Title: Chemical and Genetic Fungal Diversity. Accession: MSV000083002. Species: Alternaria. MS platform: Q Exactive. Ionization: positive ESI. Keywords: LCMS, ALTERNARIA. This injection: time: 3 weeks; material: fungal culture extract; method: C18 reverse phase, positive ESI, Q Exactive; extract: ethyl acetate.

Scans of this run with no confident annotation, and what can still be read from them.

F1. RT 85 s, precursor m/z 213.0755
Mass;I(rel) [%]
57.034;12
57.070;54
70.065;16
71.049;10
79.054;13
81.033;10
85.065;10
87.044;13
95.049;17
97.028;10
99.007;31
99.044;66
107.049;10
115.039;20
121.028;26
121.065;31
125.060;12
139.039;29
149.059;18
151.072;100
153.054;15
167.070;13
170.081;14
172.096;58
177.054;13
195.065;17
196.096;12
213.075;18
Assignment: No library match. No confident formula. Precursor loses H2O to 195.065, CH2O2 to 167.070, C2H4O2 to 153.054, CH2O2 + H2O to 149.059. By mass alone: 153.054 C8H9O3+, 139.039 C7H7O3+, 125.060 C7H9O2+, 121.065 C8H9O+, 115.039 C5H7O3+, 107.049 C7H7O+, 99.044 C5H7O2+, 99.007 C4H3O3+, 97.028 C5H5O2+, 95.049 C6H7O+, 87.044 C4H7O2+, 85.065 C5H9O+, 81.033 C5H5O+, 79.054 C6H7+, 71.049 C4H7O+, 70.065 C4H8N+, 57.070 C4H9+, 57.034 C3H5O+.

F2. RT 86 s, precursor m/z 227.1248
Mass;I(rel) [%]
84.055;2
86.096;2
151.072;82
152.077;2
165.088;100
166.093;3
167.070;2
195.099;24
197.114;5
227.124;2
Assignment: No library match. Ranked ion formulas (unconfirmed): C10H20NaO4+ (score 0.12, explains 78%). Precursor loses CH4O to 195.099.

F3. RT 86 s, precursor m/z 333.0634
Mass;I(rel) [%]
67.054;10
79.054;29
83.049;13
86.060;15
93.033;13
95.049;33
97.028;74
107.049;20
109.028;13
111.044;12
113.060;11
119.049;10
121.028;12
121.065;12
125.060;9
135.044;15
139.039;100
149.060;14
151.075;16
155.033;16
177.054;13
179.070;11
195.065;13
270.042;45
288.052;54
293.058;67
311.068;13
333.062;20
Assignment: Probably not a sample metabolite as such: calcium adduct ion, CaC15H17O6+. Confidence 0.53.

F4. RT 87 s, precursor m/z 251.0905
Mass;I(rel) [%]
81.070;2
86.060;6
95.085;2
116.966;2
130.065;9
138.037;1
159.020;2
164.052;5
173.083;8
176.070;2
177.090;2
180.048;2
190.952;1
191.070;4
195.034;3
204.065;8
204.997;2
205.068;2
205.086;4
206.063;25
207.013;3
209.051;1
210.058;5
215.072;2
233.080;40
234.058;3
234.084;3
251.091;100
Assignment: Ion C13H15O5+, likely [M+H]+ of C13H14O5; structure open.

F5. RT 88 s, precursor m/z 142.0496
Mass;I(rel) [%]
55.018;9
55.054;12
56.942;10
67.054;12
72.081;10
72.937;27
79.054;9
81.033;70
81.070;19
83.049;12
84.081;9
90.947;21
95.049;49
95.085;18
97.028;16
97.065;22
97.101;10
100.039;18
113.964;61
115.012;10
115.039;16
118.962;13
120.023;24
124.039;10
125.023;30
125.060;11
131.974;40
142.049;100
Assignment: Composition C6H8NO3+; not identified further. This scan alone may not settle the call.

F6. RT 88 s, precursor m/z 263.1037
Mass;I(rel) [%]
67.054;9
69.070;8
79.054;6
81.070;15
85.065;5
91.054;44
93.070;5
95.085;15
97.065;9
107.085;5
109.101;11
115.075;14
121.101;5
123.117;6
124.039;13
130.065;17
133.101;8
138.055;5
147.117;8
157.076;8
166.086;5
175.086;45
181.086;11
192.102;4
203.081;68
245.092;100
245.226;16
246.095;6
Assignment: Ion formula probably C13H20KO3+. Another ion of the same compound would help confirm this.

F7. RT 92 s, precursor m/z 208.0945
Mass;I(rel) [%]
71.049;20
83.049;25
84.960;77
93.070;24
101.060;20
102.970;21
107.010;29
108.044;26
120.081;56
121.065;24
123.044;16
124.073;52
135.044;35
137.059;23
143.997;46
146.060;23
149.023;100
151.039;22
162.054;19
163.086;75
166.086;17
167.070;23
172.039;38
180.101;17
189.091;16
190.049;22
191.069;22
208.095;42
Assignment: Ion formula probably C9H15NNaO3+. Another ion of the same compound would help confirm this.

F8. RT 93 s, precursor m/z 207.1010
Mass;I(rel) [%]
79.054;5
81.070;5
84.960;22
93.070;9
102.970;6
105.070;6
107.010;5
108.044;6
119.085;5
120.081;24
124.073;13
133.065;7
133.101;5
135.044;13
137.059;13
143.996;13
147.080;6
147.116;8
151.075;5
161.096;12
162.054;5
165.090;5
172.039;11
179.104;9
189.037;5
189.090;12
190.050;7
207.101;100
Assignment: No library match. No confident formula. Precursor loses H2O to 189.090, C2H2O to 165.090, CH2O2 to 161.096, C2H4O2 to 147.080. By mass alone: 147.116 C11H15+, 133.101 C10H13+, 119.085 C9H11+, 105.070 C8H9+, 93.070 C7H9+, 81.070 C6H9+, 79.054 C6H7+.

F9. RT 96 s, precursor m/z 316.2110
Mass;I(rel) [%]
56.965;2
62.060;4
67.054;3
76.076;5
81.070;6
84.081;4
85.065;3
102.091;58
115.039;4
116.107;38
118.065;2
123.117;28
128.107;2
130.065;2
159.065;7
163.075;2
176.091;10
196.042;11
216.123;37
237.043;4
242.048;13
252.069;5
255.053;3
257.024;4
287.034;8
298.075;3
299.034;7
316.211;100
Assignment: Tentatively COC(=O)CCC(=O)OCCN1C(C)(C)CC(O)CC1(C)C or a related isomer (C16H29NO5, [M+H]+). Confidence 0.52.
Structure candidates for C16H29NO5 [M+H]+, most likely first: COC(=O)CCC(=O)OCCN1C(C)(C)CC(O)CC1(C)C: 16%; C=C(CC(=O)OC)OOCCN1C(C)(C)CC(O)CC1(C)C: 6%; COC(=O)CCC(=O)OCCN1C(C)(C)CCC(O)C1(C)C: 5%; COC(=O)CCC(=O)OC1CC(C)(C)N(CCO)C(C)(C)C1 (in silico): 3%; not listed: 70%
Fragment ions: 62.060: C2H8NO+; 67.054: C5H7+; 76.076: C3H10NO+; 81.070: C6H9+; 84.081: C5H10N+; 85.065: C5H9O+; 102.091: C5H12NO+; 115.039: C5H7O3+; 116.107: C6H14NO+; 118.065: C8H8N+; 123.117: C9H15+; 130.065: C9H8N+; 159.065: C7H11O4+; 176.091: C7H14NO4+; 216.123: C10H18NO4+; 316.211: C16H30NO5+ (precursor)

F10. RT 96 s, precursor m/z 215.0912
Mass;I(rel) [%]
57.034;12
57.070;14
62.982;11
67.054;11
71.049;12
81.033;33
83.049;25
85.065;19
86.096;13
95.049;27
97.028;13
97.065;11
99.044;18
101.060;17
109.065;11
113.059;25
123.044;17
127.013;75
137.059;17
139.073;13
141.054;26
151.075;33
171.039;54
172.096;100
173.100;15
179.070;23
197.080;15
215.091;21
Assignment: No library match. No confident formula. Precursor loses H2O to 197.080, 2 H2O to 179.070, CH2O2 + H2O to 151.075, C5H8O4 to 83.049. By mass alone: 141.054 C7H9O3+, 123.044 C7H7O2+, 113.059 C6H9O2+, 109.065 C7H9O+, 101.060 C5H9O2+, 99.044 C5H7O2+, 97.065 C6H9O+, 97.028 C5H5O2+, 95.049 C6H7O+, 85.065 C5H9O+, 83.049 C5H7O+, 81.033 C5H5O+, 71.049 C4H7O+, 67.054 C5H7+, 57.070 C4H9+, 57.034 C3H5O+.

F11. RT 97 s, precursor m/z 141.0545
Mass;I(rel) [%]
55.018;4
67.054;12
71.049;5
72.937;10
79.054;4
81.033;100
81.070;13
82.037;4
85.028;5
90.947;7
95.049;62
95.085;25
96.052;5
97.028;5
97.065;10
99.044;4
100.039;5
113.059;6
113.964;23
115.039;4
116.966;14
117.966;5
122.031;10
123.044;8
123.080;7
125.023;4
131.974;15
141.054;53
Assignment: Ion C7H9O3+, likely [M+H]+ of C7H8O3; structure open. Confidence 0.75.
Structure candidates for C7H8O3 [M+H]+, most likely first: 3-(furan-2-yl)propanoic acid, O=C(O)CCc1ccco1: 12%; not listed: 88%
Fragment ions: 67.054: C5H7+; 71.049: C4H7O+; 81.033: C5H5O+; 85.028: C4H5O2+; 95.049: C6H7O+; 97.028: C5H5O2+; 97.065: C6H9O+; 113.059: C6H9O2+; 115.039: C5H7O3+; 123.044: C7H7O2+; 141.054: C7H9O3+ (precursor)

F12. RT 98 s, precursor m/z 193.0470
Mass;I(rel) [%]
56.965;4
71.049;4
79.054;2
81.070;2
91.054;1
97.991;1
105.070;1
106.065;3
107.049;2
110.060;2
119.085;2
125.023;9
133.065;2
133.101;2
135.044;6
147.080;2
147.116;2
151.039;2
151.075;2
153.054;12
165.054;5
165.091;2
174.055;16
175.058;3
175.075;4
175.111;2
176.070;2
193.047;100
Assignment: Composition C8H10NaO4+; not identified further. Another ion of the same compound would help confirm this.

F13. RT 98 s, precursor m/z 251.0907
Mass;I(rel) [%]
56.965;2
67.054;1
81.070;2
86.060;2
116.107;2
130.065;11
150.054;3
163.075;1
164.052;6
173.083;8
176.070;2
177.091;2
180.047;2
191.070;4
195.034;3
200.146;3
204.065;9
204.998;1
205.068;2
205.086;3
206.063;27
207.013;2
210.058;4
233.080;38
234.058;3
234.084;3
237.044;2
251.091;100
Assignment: Ion C13H15O5+, likely [M+H]+ of C13H14O5; structure open.

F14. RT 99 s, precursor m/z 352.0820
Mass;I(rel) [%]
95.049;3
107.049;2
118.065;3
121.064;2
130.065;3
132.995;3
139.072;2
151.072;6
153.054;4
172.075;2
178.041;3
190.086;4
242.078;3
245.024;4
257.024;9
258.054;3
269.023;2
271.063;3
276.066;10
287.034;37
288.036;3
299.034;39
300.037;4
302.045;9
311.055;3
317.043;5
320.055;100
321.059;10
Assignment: [M+NH4]+ of C13H16Cl2N2O4; best candidate, uncertain: CC(=O)Nc1ccc(C(O)C(CO)NC(=O)C(Cl)Cl)cc1. Likely class: Benzene and substituted derivatives. This scan alone may not settle the call. Confidence 0.60.
Structure candidates for C13H16Cl2N2O4 [M+NH4]+, most likely first: CC(=O)Nc1ccc(C(O)C(CO)NC(=O)C(Cl)Cl)cc1: 60%; not listed: 40%
Fragment ions: 245.024: C10H11Cl2N2O+; 257.024: C11H11Cl2N2O+; 276.066: C11H16Cl2N3O+; 287.034: C12H13Cl2N2O2+; 299.034: C13H13Cl2N2O2+; 302.045: C12H14Cl2N3O2+; 320.055: C12H16Cl2N3O3+

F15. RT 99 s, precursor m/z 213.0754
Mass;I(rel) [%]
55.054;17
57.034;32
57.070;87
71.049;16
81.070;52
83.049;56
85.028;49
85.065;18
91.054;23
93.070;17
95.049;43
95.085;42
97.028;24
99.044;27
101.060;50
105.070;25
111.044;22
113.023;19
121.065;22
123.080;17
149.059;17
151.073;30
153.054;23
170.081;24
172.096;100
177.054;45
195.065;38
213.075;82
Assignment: Composition C10H13O5+; not identified further. Confidence 0.93.
Fragment ions: 55.054: C4H7+; 57.034: C3H5O+; 57.070: C4H9+; 71.049: C4H7O+; 81.070: C6H9+; 83.049: C5H7O+; 85.028: C4H5O2+; 85.065: C5H9O+; 91.054: C7H7+; 93.070: C7H9+; 95.049: C6H7O+; 95.085: C7H11+; 97.028: C5H5O2+; 99.044: C5H7O2+; 101.060: C5H9O2+; 105.070: C8H9+; 111.044: C6H7O2+; 113.023: C5H5O3+; 121.065: C8H9O+; 123.080: C8H11O+; 149.059: C9H9O2+; 153.054: C8H9O3+; 177.054: C10H9O3+; 195.065: C10H11O4+; 213.075: C10H13O5+ (precursor)

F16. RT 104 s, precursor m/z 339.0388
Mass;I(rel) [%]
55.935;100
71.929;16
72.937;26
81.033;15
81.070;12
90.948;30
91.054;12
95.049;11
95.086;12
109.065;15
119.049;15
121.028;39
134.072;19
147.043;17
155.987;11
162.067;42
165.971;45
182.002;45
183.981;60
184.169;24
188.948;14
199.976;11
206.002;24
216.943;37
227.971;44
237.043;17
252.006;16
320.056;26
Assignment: Probably not a sample metabolite as such: iron adduct ion, FeC13H17NO6+. Confidence 0.80.

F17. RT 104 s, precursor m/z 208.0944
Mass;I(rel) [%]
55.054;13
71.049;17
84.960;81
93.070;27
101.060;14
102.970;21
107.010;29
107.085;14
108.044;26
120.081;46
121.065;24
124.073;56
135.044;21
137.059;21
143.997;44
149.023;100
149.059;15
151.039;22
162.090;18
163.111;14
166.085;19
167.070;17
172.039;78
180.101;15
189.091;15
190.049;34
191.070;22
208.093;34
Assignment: Ion formula probably C9H15NNaO3+. Another ion of the same compound would help confirm this.

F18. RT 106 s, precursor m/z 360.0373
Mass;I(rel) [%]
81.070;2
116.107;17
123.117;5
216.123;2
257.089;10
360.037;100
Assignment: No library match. Ranked ion formulas (unconfirmed): C12H17ClNNaO6P+ (score 0.09, explains 88%). By mass alone: 123.117 C9H15+, 116.107 C6H14NO+, 81.070 C6H9+.

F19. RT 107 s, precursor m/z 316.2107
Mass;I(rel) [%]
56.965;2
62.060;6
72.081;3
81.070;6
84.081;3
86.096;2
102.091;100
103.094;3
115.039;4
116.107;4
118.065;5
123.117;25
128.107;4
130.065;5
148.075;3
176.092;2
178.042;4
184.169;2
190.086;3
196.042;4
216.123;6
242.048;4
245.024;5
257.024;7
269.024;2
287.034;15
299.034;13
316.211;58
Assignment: Tentatively COC(=O)CCC(=O)OCCN1C(C)(C)CC(O)CC1(C)C or a related isomer (C16H29NO5, [M+H]+). Confidence 0.51.
Structure candidates for C16H29NO5 [M+H]+, most likely first: COC(=O)CCC(=O)OCCN1C(C)(C)CC(O)CC1(C)C: 12%; C=C(CC(=O)OC)OOCCN1C(C)(C)CC(O)CC1(C)C: 3%; not listed: 85%
Fragment ions: 62.060: C2H8NO+; 81.070: C6H9+; 102.091: C5H12NO+; 115.039: C5H7O3+; 118.065: C8H8N+; 123.117: C9H15+; 130.065: C9H8N+; 216.123: C10H18NO4+; 316.211: C16H30NO5+ (precursor)
